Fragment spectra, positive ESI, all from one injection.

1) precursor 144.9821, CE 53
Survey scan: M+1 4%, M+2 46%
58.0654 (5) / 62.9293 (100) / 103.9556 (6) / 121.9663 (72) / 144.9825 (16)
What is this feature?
Reads as inorganic or metal-containing ion. Estimated probability 0.80. Retention 22.9 min.

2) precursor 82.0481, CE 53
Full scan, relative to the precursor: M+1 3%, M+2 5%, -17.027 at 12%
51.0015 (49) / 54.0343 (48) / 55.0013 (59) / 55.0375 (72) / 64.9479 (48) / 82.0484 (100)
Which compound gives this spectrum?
The ion is C4H5N2+. What was isolated is the M+1 isotope of that ion. Retention 23.0 min.

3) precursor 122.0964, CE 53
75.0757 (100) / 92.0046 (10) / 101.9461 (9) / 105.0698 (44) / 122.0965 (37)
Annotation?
Ion formula probably C8H12N+. Some main peaks are unassigned, so the spectrum may be mixed. The spectrum may be mixed. Retention 22.8 min.

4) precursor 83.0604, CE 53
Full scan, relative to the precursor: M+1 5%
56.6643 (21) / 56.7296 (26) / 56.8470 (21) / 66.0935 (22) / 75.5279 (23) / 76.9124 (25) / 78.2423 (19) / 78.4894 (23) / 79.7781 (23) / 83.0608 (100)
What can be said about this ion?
The ion is C4H7N2+. A better scan would help confirm this. Some main peaks are unassigned, so the spectrum may be mixed. Retention 23.0 min.

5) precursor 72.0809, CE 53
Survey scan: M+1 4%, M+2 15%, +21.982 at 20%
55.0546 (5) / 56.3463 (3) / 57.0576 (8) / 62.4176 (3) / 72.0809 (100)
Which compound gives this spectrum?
The ion is C4H10N+. May be an in-source fragment. Estimated probability 1.00. Retention 22.8 min.
Peaks: m/z 55.0546 C4H7+ loss of NH3; m/z 72.0809 precursor

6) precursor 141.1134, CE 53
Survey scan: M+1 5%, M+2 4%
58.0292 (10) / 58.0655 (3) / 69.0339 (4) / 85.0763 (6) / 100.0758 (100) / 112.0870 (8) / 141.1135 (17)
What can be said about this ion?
The ion is C6H13N4+. Retention 22.9 min.

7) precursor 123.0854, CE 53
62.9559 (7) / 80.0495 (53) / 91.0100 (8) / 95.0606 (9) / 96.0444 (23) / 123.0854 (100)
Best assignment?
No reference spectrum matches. No formula scored well. The spectrum may be mixed. Retention 23.1 min.

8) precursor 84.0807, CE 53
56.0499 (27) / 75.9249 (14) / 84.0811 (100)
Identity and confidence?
Ion C5H10N+, likely [M+H]+ of C5H9N; structure open. A better scan would help confirm this. Estimated probability 0.75. The spectrum may be mixed. Retention 23.0 min.
Chance of each structure for C5H9N [M+H]+: Pentanenitrile, CCCCC#N, p=29%; 2-Methylbutyronitrile, CCC(C)C#N, p=3%; something else, p=68%
Peaks: m/z 56.0499 C3H6N+ loss of C2H4; m/z 84.0811 precursor

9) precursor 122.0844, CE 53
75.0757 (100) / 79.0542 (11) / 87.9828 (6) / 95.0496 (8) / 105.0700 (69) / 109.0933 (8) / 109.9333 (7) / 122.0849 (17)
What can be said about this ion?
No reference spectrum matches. No formula scored well. The spectrum may be mixed. Retention 22.9 min.

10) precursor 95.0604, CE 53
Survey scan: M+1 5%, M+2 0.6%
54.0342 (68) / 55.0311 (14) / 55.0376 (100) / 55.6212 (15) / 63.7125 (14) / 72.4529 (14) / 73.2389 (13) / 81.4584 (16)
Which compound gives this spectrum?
The ion is C5H7N2+. May be an in-source fragment. Some main peaks are unassigned, so the spectrum may be mixed. Retention 22.8 min.

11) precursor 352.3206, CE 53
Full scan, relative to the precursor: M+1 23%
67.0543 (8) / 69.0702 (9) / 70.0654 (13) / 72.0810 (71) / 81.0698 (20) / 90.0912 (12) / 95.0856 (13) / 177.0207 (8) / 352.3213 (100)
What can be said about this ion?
[M+H]+ of C22H41NO2; a weak lead is 2-(dimethylamino)ethyl (9Z,12Z)-octadeca-9,12-dienoate, CCCCCC=CCC=CCCCCCCCC(=O)OCCN(C)C or something close to it. Class: Fatty Acyls. Estimated probability 0.54. Retention 22.8 min.
Chance of each structure for C22H41NO2 [M+H]+: 2-(dimethylamino)ethyl (9Z,12Z)-octadeca-9,12-dienoate, CCCCCC=CCC=CCCCCCCCC(=O)OCCN(C)C, p=54%; N-(1-hydroxybutan-2-yl)octadeca-9,12-dienamide, CCCCCC=CCC=CCCCCCCCC(=O)NC(CC)CO, p=5%; something else, p=41%
Peaks: m/z 67.0543 C5H7+; m/z 69.0702 C5H9+; m/z 70.0654 C4H8N+; m/z 72.0810 C4H10N+; m/z 81.0698 C6H9+; m/z 90.0912 C4H12NO+; m/z 95.0856 C7H11+; m/z 352.3213 precursor

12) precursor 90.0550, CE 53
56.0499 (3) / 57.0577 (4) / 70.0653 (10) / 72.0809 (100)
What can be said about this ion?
The ion is C3H8NO2+. Some main peaks are unassigned, so the spectrum may be mixed. The spectrum may be mixed. Retention 22.9 min.

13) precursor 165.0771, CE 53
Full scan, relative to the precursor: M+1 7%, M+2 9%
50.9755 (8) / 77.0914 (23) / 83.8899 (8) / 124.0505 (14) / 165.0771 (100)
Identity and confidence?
The ion is C7H9N4O+. A better scan would help confirm this. Retention 23.1 min.

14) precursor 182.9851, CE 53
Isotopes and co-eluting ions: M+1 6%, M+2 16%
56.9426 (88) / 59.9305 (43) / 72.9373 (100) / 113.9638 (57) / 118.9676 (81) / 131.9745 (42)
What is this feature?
Reads as inorganic or metal-containing ion. Estimated probability 0.80. Retention 22.7 min.

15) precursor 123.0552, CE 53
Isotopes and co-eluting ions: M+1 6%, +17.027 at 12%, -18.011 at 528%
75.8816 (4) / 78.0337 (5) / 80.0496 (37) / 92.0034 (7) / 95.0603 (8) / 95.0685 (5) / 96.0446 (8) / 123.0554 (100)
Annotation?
[M+H]+ of C6H6N2O, probably Nicotinamide, NC(=O)c1cccnc1. Class: Pyridines and derivatives. Estimated probability 0.87. Retention 22.9 min.
Chance of each structure for C6H6N2O [M+H]+: Nicotinamide, NC(=O)c1cccnc1, p=87%; Isonicotinamide, NC(=O)c1ccncc1, p=4%; something else, p=9%
Peaks: m/z 78.0337 C5H4N+ loss of CH3NO; m/z 80.0496 C5H6N+ loss of HNCO; m/z 95.0603 C5H7N2+ loss of CO; m/z 96.0446 C5H6NO+ loss of HCN; m/z 123.0554 precursor

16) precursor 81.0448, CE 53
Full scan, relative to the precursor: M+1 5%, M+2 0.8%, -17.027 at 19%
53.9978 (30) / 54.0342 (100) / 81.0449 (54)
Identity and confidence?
Ion C4H5N2+, likely [M+H]+ of C4H4N2; structure open. Estimated probability 0.88. Retention 22.9 min.
Chance of each structure for C4H4N2 [M+H]+: Pyrimidine, c1cncnc1, p=29%; Pyridazine, c1ccnnc1, p=7%; Pyrazine, c1cnccn1, p=7%; something else, p=57%
Peaks: m/z 54.0342 C3H4N+ loss of HCN; m/z 81.0449 precursor

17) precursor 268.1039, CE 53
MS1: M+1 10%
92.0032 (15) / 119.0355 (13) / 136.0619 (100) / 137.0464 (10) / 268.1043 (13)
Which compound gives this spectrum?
[M+H]+ of C10H13N5O4, probably Adenosine, Nc1ncnc2c1ncn2C1OC(CO)C(O)C1O. Class: Purine nucleosides. Estimated probability 0.84. Retention 23.0 min.
Chance of each structure for C10H13N5O4 [M+H]+: Adenosine, Nc1ncnc2c1ncn2C1OC(CO)C(O)C1O, p=84%; something else, p=16%
Peaks: m/z 119.0355 C5H3N4+; m/z 136.0619 C5H6N5+ protonated adenine; m/z 137.0464 C5H5N4O+; m/z 268.1043 precursor

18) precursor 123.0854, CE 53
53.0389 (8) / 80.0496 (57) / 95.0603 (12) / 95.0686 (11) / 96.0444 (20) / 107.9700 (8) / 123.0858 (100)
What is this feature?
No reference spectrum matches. No formula scored well. The spectrum may be mixed. Retention 22.7 min.

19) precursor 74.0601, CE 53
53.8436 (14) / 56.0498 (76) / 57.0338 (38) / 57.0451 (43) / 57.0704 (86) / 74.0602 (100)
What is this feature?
The ion is C3H8NO+. A better scan would help confirm this. The spectrum may be mixed. Retention 22.8 min.

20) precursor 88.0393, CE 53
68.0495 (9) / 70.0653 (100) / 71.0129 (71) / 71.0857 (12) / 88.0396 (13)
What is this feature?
The ion is C3H6NO2+. The spectrum may be mixed. Retention 22.8 min.

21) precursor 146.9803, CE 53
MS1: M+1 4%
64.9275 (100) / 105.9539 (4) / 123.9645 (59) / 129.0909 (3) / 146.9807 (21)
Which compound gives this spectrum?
Reads as inorganic or metal-containing ion. Estimated probability 0.80. Retention 23.0 min.

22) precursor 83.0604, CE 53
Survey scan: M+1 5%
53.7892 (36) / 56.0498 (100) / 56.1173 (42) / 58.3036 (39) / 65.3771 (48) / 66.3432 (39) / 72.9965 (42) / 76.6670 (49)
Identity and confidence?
The ion is C4H7N2+. A better scan would help confirm this. Some main peaks are unassigned, so the spectrum may be mixed. Retention 23.0 min.

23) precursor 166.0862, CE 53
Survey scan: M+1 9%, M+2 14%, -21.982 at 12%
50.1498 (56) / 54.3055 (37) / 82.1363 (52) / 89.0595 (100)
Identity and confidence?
The ion is C9H12NO2+. A better scan would help confirm this. Some main peaks are unassigned, so the spectrum may be mixed. Retention 23.1 min.

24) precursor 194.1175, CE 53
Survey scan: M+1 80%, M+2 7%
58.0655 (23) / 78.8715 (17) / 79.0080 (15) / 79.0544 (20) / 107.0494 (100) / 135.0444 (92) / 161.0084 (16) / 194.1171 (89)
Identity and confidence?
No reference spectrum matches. No formula scored well. Mass differences fit C3H9N to 135.0444. Retention 22.9 min.

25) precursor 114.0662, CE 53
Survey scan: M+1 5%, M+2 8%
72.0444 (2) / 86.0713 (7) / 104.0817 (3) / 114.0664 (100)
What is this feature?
[M+H]+ of C4H7N3O, probably Creatinine, CN1CC(=O)NC1=N. Estimated probability 0.71. Retention 22.9 min.
Chance of each structure: Creatinine, CN1CC(=O)NC1=N as [M+H]+, p=71%; Creatine, CN(CC(=O)O)C(=N)N as [M+H-H2O]+, p=5%; something else, p=24%
Peaks: m/z 72.0444 C3H6NO+ loss of CH2N2; m/z 86.0713 C3H8N3+ loss of CO; m/z 114.0664 precursor

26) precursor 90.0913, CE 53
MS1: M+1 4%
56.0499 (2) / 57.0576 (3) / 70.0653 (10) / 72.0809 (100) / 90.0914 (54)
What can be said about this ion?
[M+H]+ of C4H11NO, probably Dimethylethanolamine, CN(C)CCO. Class: Organonitrogen compounds. Estimated probability 0.77. Retention 22.9 min.
Chance of each structure for C4H11NO [M+H]+: Dimethylethanolamine, CN(C)CCO, p=77%; something else, p=23%
Peaks: m/z 72.0809 C4H10N+ loss of H2O; m/z 90.0914 precursor

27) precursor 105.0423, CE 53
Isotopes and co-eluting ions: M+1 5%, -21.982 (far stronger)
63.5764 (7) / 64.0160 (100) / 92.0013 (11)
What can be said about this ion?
The ion is C4H6N2Na+. Another ion of the same compound would help confirm this. Estimated probability 0.98. Retention 23.0 min.
Peaks: m/z 64.0160 C2H3NNa+ loss of C2H3N

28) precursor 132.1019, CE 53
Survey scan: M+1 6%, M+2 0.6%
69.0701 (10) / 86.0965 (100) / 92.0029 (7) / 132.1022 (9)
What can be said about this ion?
Ion C6H14NO2+, likely [M+H]+ of C6H13NO2; structure open. Class: Carboxylic acids and derivatives. Estimated probability 0.73. Retention 22.9 min.
Chance of each structure for C6H13NO2 [M+H]+: Isoleucine, CCC(C)C(N)C(=O)O, p=26%; Leucine, CC(C)CC(N)C(=O)O, p=12%; Norleucine, CCCCC(N)C(=O)O, p=3%; something else, p=59%
Peaks: m/z 69.0701 C5H9+ loss of CH5NO2; m/z 86.0965 C5H12N+ loss of CH2O2; m/z 132.1022 precursor

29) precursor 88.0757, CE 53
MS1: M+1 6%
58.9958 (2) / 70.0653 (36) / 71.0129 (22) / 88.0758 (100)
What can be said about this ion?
Ion C4H10NO+, likely [M+H]+ of C4H9NO; structure open. Estimated probability 0.73. Retention 23.1 min.
Chance of each structure for C4H9NO [M+H]+: 2-(1-Aziridinyl)ethanol, OCCN1CC1, p=25%; 2-aminobut-3-en-2-ol, C=CC(C)(N)O, p=5%; 3-aminobut-3-en-2-ol, C=C(N)C(C)O, p=4%; something else, p=66%
Peaks: m/z 70.0653 C4H8N+ loss of H2O; m/z 88.0758 precursor

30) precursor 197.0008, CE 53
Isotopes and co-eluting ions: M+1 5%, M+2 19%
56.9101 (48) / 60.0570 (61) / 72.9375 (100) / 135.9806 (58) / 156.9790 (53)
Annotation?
Reads as inorganic or metal-containing ion. Estimated probability 0.65. Retention 22.8 min.

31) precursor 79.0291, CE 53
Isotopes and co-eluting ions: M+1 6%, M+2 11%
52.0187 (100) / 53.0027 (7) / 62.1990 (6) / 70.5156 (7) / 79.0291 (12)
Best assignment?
Ion C4H3N2+, likely [M+H]+ of C4H2N2; structure open. Estimated probability 0.84. Retention 22.8 min.
Peaks: m/z 52.0187 C3H2N+ loss of HCN; m/z 79.0291 precursor

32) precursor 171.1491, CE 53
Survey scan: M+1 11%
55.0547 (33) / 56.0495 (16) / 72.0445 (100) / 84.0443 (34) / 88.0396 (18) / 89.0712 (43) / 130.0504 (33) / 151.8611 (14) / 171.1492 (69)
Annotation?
Tentatively 3-Cyclohexyl-1,1-dimethylurea, CN(C)C(=O)NC1CCCCC1 (C9H18N2O, [M+H]+). Estimated probability 0.59. Retention 23.0 min.
Chance of each structure for C9H18N2O [M+H]+: 3-Cyclohexyl-1,1-dimethylurea, CN(C)C(=O)NC1CCCCC1, p=59%; N,N,4,4,6-pentamethyl-5,6-dihydro-1,3-oxazin-2-amine, CC1CC(C)(C)N=C(N(C)C)O1, p=10%; something else, p=31%
Peaks: m/z 55.0547 C4H7+; m/z 56.0495 C3H6N+; m/z 72.0445 C3H6NO+ loss of C6H13N; m/z 84.0443 C4H6NO+ loss of C5H13N; m/z 89.0712 C3H9N2O+ loss of C6H10; m/z 171.1492 precursor

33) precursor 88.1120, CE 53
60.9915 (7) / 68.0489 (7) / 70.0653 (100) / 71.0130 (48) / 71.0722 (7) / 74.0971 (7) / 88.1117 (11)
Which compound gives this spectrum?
The ion is C5H14N+. The spectrum may be mixed. Retention 22.9 min.

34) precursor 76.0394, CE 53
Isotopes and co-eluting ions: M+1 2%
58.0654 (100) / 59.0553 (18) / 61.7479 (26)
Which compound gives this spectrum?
The ion is C2H6NO2+. A better scan would help confirm this. Some main peaks are unassigned, so the spectrum may be mixed. Retention 23.1 min.

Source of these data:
Instrument: Thermo Q Exactive Orbitrap
Run type: blank
Project: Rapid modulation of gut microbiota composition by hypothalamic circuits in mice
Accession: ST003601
